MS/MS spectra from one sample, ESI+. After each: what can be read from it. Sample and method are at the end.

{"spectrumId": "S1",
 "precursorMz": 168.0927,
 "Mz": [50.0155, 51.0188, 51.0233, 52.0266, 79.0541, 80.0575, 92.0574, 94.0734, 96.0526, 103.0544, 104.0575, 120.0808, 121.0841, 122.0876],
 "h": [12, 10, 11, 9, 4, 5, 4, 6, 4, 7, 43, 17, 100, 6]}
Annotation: Ion formula probably C9H12NO2+. What was isolated is the M+2 isotope of that ion. Eluted at 3.1 min.

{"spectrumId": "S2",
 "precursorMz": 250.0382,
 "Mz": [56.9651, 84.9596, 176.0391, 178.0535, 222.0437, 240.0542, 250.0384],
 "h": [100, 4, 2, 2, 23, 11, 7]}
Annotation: Probably not a sample metabolite as such: calcium adduct ion, CaC10H12NO4+. (p = 0.87). Eluted at 3.1 min.

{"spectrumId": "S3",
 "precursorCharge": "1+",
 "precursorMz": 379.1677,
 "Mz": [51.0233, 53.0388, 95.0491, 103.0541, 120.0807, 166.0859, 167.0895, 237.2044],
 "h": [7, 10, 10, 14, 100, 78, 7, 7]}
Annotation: Tentative formulas, best first: C19H27N2O4S+, score 0.80. The first would be C19H26N2O4S as [M+H]+. Under C19H27N2O4S+: fragment formulas: 166.0859 C9H12NO2+, 120.0807 C8H10N+, 103.0541 C8H7+, 95.0491 C6H7O+, 53.0388 C4H5+, 51.0233 C4H3+. Eluted at 3.1 min.

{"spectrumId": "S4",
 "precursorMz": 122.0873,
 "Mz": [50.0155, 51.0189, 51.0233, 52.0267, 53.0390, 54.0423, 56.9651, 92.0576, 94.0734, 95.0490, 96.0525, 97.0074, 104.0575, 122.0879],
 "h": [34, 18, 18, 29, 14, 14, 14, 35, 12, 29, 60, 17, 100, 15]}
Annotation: Ion formula probably C8H10N+. What was isolated is the M+2 isotope of that ion. Eluted at 3.1 min.

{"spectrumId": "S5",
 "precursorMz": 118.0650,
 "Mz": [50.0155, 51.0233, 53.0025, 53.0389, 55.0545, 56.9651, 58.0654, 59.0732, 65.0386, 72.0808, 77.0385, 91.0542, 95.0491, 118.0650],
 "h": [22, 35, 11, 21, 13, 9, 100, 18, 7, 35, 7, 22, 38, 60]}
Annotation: Ion formula C8H8N+; adduct and structure open. May be an in-source fragment. Eluted at 3.1 min.

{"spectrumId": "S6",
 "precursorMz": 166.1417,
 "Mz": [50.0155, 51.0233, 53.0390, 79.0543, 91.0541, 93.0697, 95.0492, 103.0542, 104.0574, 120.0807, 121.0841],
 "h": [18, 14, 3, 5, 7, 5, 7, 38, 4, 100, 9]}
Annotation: Unknown. Eluted at 3.1 min.

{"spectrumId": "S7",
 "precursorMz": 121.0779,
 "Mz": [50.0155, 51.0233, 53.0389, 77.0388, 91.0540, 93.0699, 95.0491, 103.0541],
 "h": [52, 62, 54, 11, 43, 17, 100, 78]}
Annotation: Small ions: 93.0699 C7H9+, 77.0388 C6H5+, 53.0389 C4H5+, 51.0233 C4H3+. Eluted at 3.1 min.

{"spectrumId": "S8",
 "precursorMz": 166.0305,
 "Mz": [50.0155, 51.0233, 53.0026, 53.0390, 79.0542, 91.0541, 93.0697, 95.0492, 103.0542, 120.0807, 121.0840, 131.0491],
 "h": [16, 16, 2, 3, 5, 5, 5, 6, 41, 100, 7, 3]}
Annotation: Small ions: 103.0542 C8H7+, 91.0541 C7H7+, 79.0542 C6H7+, 51.0233 C4H3+. Eluted at 3.1 min.

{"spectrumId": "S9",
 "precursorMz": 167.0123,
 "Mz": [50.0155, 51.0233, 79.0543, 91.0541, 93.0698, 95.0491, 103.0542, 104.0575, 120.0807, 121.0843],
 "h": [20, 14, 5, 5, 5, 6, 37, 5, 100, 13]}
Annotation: Reads as inorganic or metal-containing ion. This scan alone may not settle the call. (p = 0.68). Eluted at 3.2 min.

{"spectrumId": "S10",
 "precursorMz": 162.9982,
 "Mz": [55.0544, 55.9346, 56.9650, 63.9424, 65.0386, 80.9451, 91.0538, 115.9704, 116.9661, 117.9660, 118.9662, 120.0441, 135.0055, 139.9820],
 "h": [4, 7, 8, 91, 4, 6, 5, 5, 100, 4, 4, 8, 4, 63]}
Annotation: Reads as inorganic or metal-containing ion. (p = 0.80). Eluted at 3.2 min.

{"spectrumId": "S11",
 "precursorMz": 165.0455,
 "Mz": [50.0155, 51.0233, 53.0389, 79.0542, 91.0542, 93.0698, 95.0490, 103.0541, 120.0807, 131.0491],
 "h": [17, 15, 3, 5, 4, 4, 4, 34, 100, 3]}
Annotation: Small ions: 103.0541 C8H7+, 51.0233 C4H3+. Eluted at 3.2 min.

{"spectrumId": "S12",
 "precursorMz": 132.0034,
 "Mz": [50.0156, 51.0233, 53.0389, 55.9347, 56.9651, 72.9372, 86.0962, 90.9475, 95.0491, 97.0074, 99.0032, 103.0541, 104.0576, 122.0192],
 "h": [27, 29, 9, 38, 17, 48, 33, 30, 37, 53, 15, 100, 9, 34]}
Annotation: No confident match or formula. Eluted at 3.2 min.

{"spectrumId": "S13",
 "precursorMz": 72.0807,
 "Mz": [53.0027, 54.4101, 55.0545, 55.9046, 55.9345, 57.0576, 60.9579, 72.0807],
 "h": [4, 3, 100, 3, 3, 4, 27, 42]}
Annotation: Ion formula C4H10N+; adduct and structure open. (p = 1.00). Eluted at 3.2 min.
Peak formulas, by exact mass: 55.0545 = C4H7+ | 72.0807 = C4H10N+ (precursor)

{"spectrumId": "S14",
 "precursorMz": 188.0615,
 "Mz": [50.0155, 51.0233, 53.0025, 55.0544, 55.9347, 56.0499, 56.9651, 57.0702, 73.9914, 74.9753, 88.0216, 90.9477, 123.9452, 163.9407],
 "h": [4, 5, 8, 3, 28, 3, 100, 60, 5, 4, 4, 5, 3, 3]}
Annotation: Reads as inorganic or metal-containing ion. This scan alone may not settle the call. (p = 0.78). Eluted at 3.2 min.

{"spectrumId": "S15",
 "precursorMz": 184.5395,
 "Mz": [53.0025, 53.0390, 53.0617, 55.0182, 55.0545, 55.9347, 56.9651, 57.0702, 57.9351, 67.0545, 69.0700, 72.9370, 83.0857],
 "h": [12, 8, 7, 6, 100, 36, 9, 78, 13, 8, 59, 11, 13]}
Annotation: No annotation. Eluted at 3.2 min.

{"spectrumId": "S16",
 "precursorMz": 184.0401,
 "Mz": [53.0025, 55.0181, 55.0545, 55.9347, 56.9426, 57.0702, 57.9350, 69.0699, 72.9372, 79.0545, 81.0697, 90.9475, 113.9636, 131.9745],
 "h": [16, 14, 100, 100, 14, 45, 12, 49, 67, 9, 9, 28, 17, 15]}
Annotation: Ion formula C6H11NNaO2S+; adduct and structure open. Another ion of the same compound would help confirm this. Eluted at 3.2 min.

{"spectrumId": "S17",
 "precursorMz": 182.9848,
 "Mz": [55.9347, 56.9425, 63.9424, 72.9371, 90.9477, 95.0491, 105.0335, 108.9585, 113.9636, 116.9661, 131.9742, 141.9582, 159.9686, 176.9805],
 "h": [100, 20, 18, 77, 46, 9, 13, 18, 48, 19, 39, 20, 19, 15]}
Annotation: Reads as inorganic or metal-containing ion. (p = 0.80). Eluted at 3.2 min.

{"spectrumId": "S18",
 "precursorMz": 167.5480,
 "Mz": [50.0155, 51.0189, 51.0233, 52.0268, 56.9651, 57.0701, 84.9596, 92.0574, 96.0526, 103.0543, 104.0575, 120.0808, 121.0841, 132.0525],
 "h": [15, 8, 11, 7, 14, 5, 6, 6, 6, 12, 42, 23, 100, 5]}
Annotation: Reads as inorganic or metal-containing ion. This scan alone may not settle the call. (p = 0.78). Eluted at 3.2 min.

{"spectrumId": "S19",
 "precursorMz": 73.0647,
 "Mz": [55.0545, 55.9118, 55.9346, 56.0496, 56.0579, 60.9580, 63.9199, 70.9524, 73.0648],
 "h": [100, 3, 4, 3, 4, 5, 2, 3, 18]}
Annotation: Ion C4H9O+, likely [M+H]+ of C4H8O; structure open. (p = 0.93). Eluted at 3.2 min.
Peak formulas, by exact mass: 55.0545 = C4H7+ | 73.0648 = C4H9O+ (precursor)
Chance of each structure for C4H8O [M+H]+: 34% Tetrahydrofuran, C1CCOC1 | 8% Butanone, CCC(C)=O | 6% 2-methylpropanal, CC(C)C=O | 3% Cyclobutanol, OC1CCC1 | 49% something else

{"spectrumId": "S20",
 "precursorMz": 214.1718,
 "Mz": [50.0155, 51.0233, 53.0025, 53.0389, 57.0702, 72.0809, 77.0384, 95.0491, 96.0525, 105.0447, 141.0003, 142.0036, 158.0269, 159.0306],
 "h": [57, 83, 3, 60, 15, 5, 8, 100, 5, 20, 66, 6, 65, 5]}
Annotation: No annotation. Eluted at 3.2 min.

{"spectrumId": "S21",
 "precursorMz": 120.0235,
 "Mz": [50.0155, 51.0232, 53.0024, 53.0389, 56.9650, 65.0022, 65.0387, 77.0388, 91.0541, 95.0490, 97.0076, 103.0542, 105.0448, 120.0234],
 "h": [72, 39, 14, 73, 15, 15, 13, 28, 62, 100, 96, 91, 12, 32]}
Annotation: Unassigned. Eluted at 3.2 min.

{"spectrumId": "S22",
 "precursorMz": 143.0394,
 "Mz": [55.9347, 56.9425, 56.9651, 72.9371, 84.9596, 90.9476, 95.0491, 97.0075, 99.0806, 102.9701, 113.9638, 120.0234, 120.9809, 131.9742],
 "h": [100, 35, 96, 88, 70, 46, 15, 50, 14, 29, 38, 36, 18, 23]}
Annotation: Small ions: 95.0491 C6H7O+. Eluted at 3.2 min.

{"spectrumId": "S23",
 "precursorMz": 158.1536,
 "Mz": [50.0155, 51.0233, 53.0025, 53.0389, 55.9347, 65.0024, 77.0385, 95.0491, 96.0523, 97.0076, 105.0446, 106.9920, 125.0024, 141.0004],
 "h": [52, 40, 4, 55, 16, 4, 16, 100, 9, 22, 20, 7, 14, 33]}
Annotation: Ion formula probably C9H20NO+. The call may need more than this one scan. Much of the strong signal is not assigned to this ion. Eluted at 3.2 min.

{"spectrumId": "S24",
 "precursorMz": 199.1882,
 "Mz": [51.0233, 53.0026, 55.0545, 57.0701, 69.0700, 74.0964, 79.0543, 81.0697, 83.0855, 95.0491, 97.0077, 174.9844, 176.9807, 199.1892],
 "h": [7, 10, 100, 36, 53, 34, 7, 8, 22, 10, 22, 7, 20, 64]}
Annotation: Small ions: 74.0964 C4H12N+. Eluted at 3.3 min.

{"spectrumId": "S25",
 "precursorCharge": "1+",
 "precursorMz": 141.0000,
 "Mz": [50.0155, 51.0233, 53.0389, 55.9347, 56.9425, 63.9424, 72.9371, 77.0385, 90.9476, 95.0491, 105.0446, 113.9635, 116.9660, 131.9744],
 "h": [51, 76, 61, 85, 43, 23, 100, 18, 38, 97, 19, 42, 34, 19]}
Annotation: Ion formula C6H5O2S+; adduct and structure open. May be an in-source fragment. Much of the strong signal is not assigned to this ion. Eluted at 3.3 min.

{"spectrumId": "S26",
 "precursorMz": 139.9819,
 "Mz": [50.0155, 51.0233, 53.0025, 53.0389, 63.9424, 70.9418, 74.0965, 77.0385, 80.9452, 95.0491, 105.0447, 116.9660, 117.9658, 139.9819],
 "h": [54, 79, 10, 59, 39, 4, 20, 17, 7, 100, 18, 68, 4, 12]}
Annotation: Unassigned. Eluted at 3.3 min.

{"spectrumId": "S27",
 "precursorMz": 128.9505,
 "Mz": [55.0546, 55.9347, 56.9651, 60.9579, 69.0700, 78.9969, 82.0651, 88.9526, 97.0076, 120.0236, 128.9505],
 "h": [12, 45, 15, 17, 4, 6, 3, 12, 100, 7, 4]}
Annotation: Probably not a sample metabolite as such: iron adduct ion, FeC2H3NO2+. (p = 0.97). Eluted at 3.3 min.

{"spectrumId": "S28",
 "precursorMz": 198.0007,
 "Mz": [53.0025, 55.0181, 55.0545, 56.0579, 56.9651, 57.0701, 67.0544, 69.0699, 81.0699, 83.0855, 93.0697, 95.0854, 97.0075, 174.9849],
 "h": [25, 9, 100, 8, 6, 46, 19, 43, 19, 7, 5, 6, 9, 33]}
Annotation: No confident match or formula. Eluted at 3.3 min.

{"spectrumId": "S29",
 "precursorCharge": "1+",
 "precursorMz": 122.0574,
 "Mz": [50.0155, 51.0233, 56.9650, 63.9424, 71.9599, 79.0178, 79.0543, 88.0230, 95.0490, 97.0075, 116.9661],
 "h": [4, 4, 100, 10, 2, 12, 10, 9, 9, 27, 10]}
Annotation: Ion formula C5H9NNaO+; adduct and structure open. Another ion of the same compound would help confirm this. Much of the strong signal is not assigned to this ion. Eluted at 3.3 min.

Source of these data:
Source: Homo sapiens
Instrument: Q Exactive
Study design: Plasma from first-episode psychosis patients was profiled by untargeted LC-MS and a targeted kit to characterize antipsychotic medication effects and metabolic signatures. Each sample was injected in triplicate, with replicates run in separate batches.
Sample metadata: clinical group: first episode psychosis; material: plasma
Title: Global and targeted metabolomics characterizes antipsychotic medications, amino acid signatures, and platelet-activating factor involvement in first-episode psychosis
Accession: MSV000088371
